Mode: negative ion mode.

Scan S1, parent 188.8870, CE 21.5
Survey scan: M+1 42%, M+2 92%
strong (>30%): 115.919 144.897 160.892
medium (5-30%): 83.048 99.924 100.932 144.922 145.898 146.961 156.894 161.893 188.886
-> Reads as inorganic or metal-containing ion. tR 1038 s.

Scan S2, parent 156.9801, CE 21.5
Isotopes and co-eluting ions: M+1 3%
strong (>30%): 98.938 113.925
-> Reads as inorganic or metal-containing ion. tR 1039 s.

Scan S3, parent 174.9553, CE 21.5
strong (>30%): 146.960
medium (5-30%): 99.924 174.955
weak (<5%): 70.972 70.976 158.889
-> Reads as inorganic or metal-containing ion. This scan alone may not settle the call. tR 1039 s.

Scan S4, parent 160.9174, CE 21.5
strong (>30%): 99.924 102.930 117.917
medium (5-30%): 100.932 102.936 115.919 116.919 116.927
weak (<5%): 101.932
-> Reads as inorganic or metal-containing ion. The spectrum may be mixed. tR 1040 s.

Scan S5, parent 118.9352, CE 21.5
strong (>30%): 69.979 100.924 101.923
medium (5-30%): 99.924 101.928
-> Reads as inorganic or metal-containing ion. The spectrum may be mixed. tR 1040 s.

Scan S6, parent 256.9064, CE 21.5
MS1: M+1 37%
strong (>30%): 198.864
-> Reads as inorganic or metal-containing ion. This scan alone may not settle the call. tR 1040 s.

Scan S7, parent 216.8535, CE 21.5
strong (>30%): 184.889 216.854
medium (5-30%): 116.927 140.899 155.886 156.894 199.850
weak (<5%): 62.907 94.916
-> Reads as inorganic or metal-containing ion. tR 1040 s.

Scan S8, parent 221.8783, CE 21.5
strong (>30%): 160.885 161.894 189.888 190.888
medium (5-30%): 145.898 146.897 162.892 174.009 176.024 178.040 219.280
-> Reads as inorganic or metal-containing ion. tR 1040 s.

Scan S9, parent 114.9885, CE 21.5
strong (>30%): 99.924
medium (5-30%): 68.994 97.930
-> Reads as inorganic or metal-containing ion. This scan alone may not settle the call. The spectrum may be mixed. tR 1040 s.

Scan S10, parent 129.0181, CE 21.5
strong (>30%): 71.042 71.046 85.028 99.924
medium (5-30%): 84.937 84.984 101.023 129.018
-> Reads as inorganic or metal-containing ion. This scan alone may not settle the call. The spectrum may be mixed. tR 1040 s.

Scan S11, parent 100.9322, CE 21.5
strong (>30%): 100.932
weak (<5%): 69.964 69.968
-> Reads as inorganic or metal-containing ion. tR 1041 s.

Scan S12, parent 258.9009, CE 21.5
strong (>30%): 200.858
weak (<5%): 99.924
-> Reads as inorganic or metal-containing ion. This scan alone may not settle the call. tR 1041 s.

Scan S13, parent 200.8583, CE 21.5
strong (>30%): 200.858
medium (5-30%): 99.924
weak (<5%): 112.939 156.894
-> Reads as inorganic or metal-containing ion. This scan alone may not settle the call. tR 1041 s.

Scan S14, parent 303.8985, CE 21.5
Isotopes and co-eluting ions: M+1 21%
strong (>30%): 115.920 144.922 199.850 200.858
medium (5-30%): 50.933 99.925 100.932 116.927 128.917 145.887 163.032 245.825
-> Reads as inorganic or metal-containing ion. tR 1041 s.

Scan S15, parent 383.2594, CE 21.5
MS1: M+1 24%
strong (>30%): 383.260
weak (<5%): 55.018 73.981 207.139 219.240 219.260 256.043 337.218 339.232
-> Precursor loses C2H6O to 337.218. Fragments: 337.218 C23H29O2-, 207.139 C13H19O2-, 55.018 C3H3O-. Best ion formula, uncertain: C25H35O3-. tR 1041 s.

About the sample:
Organism: Solanum lycopersicum
Instrument: Thermo Q Exactive Plus Orbitrap
This injection: treatment: control (no waterlogging); method: C30 reversed phase, negative mode; extract: isopropanol/chloroform/methanol lipid extraction; material: roots; strain: Moneymaker
Data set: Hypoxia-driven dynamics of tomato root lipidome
